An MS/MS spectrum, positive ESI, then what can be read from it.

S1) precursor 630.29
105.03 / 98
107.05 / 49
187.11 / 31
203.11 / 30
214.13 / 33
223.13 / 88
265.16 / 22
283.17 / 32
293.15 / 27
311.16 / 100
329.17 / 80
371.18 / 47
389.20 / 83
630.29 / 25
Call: Tentative composition C33H44NO11+. (p = 0.58). Eluted at 3.8 min.

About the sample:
Acquired on: Maxis II HD Bruker q-TOF
Sample: run type: standard
Title: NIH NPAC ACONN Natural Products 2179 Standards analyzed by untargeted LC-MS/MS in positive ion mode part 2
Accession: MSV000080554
